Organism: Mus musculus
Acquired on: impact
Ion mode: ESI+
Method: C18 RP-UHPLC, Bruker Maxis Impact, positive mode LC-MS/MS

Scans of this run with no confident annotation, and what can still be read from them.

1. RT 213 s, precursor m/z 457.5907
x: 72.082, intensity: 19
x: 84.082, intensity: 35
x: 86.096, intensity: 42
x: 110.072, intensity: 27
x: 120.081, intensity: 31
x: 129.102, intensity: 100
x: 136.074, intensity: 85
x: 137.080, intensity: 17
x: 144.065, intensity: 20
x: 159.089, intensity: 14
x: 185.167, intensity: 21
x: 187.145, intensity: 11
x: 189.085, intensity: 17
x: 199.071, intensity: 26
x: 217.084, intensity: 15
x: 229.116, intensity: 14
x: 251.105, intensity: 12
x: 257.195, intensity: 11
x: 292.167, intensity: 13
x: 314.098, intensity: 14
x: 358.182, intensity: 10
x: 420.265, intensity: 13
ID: By mass alone: 86.096 C5H12N+, 84.082 C5H10N+, 72.082 C4H10N+. No formula scored well. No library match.

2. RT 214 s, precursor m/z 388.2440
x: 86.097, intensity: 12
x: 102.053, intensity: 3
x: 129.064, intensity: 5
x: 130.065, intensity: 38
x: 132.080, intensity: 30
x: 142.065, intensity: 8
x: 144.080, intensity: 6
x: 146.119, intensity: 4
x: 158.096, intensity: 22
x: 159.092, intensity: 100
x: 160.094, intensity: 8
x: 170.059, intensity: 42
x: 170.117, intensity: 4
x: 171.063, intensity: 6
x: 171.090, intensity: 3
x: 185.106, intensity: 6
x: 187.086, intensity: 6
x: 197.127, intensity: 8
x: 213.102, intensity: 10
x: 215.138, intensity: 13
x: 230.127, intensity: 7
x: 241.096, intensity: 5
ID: C18H34N3O6+; most likely C18H33N3O6 as [M+H]+. No structure assigned. A better scan would help confirm this.
Peak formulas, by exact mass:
86.097 C5H12N+
129.064 C5H9N2O2+
130.065 C9H8N+
132.080 C9H10N+
142.065 C10H8N+
144.080 C10H10N+
146.119 C7H16NO2+
158.096 C11H12N+
159.092 C10H11N2+
170.059 C11H8NO+
185.106 C12H13N2+
187.086 C11H11N2O+
197.127 C10H17N2O2+
213.102 C13H13N2O+
215.138 C10H19N2O3+

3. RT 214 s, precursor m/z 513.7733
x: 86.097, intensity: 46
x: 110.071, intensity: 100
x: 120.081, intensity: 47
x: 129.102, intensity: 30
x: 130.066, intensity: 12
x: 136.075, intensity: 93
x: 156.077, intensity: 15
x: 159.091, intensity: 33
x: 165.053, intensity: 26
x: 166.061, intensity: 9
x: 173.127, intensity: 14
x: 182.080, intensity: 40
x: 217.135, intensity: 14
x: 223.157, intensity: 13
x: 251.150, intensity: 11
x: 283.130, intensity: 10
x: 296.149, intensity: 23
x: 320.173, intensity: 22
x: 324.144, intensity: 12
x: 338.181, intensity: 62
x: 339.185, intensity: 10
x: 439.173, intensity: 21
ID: By mass alone: 86.097 C5H12N+. No formula scored well. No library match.

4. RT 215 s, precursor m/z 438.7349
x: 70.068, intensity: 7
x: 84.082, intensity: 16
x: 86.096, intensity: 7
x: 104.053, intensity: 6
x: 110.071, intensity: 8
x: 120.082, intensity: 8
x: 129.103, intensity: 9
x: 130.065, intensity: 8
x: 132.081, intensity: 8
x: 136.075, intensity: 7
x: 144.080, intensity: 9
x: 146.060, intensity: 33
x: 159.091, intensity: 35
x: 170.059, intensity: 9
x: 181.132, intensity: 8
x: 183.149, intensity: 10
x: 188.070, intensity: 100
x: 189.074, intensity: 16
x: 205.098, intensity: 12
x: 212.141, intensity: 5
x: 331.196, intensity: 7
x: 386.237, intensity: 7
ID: By mass alone: 86.096 C5H12N+, 84.082 C5H10N+. No formula scored well. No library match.

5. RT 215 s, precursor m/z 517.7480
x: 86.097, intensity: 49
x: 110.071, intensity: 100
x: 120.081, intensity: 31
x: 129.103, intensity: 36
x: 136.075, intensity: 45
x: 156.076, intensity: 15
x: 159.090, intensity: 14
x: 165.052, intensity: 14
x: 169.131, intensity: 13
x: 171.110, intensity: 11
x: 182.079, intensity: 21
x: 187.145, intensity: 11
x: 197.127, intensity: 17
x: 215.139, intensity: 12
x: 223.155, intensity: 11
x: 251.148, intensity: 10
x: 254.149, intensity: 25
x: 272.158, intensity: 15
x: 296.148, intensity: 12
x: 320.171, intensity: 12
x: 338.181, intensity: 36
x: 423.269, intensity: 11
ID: By mass alone: 86.097 C5H12N+. No formula scored well. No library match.

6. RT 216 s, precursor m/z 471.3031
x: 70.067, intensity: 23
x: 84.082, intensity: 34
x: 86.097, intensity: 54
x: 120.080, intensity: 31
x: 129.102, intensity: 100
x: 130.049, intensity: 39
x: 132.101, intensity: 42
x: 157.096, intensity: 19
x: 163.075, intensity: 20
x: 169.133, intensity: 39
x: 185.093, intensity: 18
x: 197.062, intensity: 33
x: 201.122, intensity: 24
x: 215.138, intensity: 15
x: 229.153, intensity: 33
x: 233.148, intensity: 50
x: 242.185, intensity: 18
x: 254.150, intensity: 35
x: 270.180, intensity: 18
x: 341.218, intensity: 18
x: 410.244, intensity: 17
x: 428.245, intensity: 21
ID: By mass alone: 86.097 C5H12N+, 84.082 C5H10N+, 70.067 C4H8N+. No formula scored well. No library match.

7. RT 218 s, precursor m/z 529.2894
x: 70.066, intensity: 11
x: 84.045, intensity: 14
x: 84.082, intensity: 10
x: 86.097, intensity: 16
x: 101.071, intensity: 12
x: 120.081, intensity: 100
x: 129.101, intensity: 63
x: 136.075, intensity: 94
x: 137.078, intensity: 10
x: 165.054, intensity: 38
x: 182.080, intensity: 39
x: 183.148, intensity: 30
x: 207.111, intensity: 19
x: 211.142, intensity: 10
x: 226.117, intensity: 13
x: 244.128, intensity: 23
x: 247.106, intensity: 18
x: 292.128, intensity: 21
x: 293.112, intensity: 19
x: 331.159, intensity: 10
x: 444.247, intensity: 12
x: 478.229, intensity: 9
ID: By mass alone: 101.071 C4H9N2O+, 86.097 C5H12N+, 84.082 C5H10N+, 70.066 C4H8N+. No formula scored well. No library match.

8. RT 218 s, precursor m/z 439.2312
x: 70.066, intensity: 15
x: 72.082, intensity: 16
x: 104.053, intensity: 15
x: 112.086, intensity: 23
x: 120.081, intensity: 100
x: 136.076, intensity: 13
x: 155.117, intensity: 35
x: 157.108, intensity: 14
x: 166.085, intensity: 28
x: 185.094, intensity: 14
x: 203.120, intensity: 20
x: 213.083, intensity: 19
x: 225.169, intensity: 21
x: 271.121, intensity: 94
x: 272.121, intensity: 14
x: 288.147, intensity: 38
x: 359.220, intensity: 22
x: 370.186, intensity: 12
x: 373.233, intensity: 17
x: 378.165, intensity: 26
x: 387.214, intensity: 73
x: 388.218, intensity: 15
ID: By mass alone: 72.082 C4H10N+, 70.066 C4H8N+. No formula scored well. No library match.

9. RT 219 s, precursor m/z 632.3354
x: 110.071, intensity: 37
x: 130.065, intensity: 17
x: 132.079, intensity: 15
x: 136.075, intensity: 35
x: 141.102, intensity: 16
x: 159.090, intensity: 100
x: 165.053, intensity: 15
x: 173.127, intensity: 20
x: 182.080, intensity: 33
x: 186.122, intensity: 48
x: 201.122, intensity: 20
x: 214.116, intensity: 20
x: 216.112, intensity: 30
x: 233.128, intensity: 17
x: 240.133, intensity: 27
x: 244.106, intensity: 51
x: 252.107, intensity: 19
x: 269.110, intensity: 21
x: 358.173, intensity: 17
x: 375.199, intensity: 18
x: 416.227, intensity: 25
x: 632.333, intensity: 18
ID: No formula scored well. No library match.

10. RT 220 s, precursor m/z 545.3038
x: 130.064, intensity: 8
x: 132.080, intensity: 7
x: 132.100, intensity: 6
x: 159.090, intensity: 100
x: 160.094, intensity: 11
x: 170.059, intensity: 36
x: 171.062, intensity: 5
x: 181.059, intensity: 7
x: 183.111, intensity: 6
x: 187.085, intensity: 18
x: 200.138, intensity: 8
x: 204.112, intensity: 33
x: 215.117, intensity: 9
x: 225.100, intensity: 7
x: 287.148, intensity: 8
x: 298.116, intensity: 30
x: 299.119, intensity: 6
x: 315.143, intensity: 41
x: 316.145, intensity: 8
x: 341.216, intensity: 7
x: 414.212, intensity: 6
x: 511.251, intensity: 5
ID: C27H41N6O6+; most likely C27H40N6O6 as [M+H]+. No structure assigned. A better scan would help confirm this.
Ranked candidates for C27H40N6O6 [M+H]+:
0.10 CC(C)CC(NC(=O)C(NC(=O)C(CCC(N)=O)NC(=O)C(N)Cc1c[nH]c2ccccc12)C(C)C)C(=O)O (in silico)
0.05 CCC(C)C(NC(=O)C(NC(=O)C(CCC(N)=O)NC(=O)C(N)Cc1c[nH]c2ccccc12)C(C)C)C(=O)O (in silico)
0.85 something else
Peak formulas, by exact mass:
130.064 C9H8N+
132.080 C9H10N+
159.090 C10H11N2+
200.138 C9H18N3O2+
225.100 C9H13N4O3+
414.212 C21H28N5O4+

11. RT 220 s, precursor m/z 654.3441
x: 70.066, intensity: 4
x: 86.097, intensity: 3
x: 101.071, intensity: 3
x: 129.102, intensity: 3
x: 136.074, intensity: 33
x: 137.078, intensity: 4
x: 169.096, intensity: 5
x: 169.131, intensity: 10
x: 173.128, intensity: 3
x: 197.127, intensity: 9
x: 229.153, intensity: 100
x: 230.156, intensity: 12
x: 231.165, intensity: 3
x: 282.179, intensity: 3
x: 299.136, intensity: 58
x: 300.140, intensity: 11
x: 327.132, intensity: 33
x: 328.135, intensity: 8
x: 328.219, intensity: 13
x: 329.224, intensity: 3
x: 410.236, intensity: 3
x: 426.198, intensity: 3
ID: C34H48N5O8+; most likely C34H47N5O8 as [M+H]+. No structure assigned. A better scan would help confirm this.
Ranked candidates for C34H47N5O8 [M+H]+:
0.15 CC(C)CC(NC(=O)C1CCCN1C(=O)C(NC(=O)C(Cc1ccc(O)cc1)NC(=O)C(N)Cc1ccc(O)cc1)C(C)C)C(=O)O
0.85 something else
Peak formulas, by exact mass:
70.066 C4H8N+
229.153 C11H21N2O3+
328.219 C11H30N5O6+

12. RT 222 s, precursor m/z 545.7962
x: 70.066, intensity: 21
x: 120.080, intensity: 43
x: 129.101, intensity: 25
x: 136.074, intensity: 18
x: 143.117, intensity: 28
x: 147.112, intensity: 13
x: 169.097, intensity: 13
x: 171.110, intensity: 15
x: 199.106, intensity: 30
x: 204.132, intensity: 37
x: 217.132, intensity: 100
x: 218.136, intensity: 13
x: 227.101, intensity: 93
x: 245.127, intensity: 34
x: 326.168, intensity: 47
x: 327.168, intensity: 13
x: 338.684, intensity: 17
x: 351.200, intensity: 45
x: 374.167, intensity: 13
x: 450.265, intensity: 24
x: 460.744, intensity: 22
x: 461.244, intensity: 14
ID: By mass alone: 147.112 C6H15N2O2+, 70.066 C4H8N+. No formula scored well. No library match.

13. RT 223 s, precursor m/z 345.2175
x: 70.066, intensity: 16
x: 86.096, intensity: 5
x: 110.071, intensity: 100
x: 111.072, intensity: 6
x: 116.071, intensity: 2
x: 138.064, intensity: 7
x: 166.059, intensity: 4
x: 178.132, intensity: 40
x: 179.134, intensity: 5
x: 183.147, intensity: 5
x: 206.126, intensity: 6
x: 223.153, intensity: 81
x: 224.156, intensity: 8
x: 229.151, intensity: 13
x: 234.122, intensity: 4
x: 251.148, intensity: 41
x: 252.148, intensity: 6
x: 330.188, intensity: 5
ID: Probably not a sample metabolite as such: magnesium adduct ion, MgC13H34N2O5Na+.

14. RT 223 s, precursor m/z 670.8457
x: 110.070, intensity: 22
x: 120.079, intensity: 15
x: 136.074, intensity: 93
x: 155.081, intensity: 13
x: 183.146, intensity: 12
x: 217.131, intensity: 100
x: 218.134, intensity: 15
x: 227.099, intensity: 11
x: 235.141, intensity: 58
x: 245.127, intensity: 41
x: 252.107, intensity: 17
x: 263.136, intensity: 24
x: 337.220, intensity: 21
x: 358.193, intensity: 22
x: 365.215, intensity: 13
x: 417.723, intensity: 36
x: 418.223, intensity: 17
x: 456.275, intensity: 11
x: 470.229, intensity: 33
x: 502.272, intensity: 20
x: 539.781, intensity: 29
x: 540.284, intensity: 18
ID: No formula scored well. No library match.

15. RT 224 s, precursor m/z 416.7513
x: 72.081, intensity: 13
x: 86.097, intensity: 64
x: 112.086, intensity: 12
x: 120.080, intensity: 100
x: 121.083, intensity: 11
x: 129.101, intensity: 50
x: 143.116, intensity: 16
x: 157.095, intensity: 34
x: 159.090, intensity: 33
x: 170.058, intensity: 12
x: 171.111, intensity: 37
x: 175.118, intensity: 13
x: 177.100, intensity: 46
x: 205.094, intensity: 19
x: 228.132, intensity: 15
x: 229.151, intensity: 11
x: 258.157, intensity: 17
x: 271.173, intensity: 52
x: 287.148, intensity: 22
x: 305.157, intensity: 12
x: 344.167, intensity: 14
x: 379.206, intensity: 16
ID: By mass alone: 86.097 C5H12N+, 72.081 C4H10N+. No formula scored well. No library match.

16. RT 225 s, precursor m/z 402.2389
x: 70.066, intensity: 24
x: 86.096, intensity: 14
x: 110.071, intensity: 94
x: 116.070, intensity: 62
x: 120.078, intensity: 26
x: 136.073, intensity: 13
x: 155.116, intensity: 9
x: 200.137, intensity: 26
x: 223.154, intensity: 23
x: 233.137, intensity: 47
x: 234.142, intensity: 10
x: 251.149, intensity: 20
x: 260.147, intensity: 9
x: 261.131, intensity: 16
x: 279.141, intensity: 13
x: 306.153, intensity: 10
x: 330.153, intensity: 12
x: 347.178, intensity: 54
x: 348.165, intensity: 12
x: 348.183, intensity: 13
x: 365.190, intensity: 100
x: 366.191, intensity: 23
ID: By mass alone: 116.070 C5H10NO2+, 86.096 C5H12N+, 70.066 C4H8N+. No formula scored well. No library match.

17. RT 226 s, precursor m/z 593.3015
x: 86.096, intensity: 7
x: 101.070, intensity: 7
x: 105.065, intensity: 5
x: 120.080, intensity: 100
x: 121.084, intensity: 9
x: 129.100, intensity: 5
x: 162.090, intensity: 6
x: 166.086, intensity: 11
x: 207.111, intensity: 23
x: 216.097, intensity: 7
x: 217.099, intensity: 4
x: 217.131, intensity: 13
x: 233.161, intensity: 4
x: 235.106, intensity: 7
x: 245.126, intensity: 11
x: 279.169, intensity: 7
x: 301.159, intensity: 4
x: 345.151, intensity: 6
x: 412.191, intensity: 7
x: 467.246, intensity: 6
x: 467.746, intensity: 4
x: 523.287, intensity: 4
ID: By mass alone: 101.070 C4H9N2O+, 86.096 C5H12N+. No formula scored well. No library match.

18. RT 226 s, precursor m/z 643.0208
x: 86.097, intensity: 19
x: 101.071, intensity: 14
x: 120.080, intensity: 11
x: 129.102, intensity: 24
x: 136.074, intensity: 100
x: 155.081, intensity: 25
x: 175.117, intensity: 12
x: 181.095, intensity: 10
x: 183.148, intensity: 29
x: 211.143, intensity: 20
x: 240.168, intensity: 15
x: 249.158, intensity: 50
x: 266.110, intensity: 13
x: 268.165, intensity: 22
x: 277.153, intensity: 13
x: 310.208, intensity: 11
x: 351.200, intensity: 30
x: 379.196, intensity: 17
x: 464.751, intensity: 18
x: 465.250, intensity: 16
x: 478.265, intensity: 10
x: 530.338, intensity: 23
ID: By mass alone: 101.071 C4H9N2O+, 86.097 C5H12N+. No formula scored well. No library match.

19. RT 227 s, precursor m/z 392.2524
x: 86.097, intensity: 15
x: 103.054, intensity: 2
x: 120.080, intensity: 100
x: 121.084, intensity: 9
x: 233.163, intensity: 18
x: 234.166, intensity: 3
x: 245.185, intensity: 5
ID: C21H34N3O4+; most likely C21H33N3O4 as [M+H]+. No structure assigned. A better scan would help confirm this.
Ranked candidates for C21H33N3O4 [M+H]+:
0.06 Phe-Ile-Ile, CCC(C)C(NC(=O)C(NC(=O)C(N)Cc1ccccc1)C(C)CC)C(=O)O
0.04 Phe-Leu-Ile, CCC(C)C(NC(=O)C(CC(C)C)NC(=O)C(N)Cc1ccccc1)C(=O)O
0.03 Ile-Phe-Ile, CCC(C)C(N)C(=O)NC(Cc1ccccc1)C(=O)NC(C(=O)O)C(C)CC
0.87 something else
Peak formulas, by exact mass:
86.097 C5H12N+
233.163 C14H21N2O+
245.185 C12H25N2O3+

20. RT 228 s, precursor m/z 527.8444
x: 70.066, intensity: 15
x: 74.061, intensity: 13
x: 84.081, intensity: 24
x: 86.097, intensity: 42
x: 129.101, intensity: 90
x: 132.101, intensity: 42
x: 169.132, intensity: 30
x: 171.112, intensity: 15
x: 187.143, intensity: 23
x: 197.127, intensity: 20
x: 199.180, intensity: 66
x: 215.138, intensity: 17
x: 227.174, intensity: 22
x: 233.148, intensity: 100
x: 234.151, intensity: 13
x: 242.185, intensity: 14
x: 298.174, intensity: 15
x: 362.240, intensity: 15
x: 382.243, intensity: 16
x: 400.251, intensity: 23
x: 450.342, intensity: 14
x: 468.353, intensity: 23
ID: By mass alone: 86.097 C5H12N+, 84.081 C5H10N+, 74.061 C3H8NO+, 70.066 C4H8N+. No formula scored well. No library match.

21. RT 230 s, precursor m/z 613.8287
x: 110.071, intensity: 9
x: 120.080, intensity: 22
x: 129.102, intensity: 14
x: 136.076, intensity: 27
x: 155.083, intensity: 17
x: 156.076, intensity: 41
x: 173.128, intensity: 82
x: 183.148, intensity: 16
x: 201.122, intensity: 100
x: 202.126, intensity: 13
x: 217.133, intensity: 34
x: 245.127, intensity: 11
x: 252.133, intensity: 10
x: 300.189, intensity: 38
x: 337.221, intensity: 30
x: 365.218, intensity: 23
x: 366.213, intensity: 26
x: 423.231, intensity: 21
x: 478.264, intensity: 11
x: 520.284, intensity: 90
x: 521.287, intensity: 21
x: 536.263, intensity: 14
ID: No formula scored well. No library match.

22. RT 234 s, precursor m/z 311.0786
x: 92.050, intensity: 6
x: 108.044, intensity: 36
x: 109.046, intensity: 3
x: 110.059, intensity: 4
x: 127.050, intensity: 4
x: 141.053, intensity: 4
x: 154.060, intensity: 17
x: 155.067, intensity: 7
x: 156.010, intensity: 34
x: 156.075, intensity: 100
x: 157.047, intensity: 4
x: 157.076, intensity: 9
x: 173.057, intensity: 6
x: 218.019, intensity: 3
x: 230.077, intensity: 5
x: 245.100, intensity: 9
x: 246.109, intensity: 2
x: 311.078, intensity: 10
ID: [M+H]+ of C12H14N4O4S, probably Sulfadimethoxine, COc1cc(NS(=O)(=O)c2ccc(N)cc2)nc(OC)n1.
Ranked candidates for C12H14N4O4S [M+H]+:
0.78 Sulfadimethoxine, COc1cc(NS(=O)(=O)c2ccc(N)cc2)nc(OC)n1
0.09 sulphamoprine, COc1cc(OC)nc(NS(=O)(=O)c2ccc(N)cc2)n1
0.05 Sulfadoxine, COc1ncnc(NS(=O)(=O)c2ccc(N)cc2)c1OC
0.08 something else
Peak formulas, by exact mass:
92.050 C6H6N+ (*c1ccc(N)cc1)
108.044 C6H6NO+
110.059 C6H8NO+
127.050 C5H7N2O2+
154.060 C6H8N3O2+ (*Nc1cc(OC)nc(OC)n1)
156.075 C6H10N3O2+ (*Nc1cc(OC)nc(OC)n1)
173.057 C6H9N2O4+
311.078 precursor
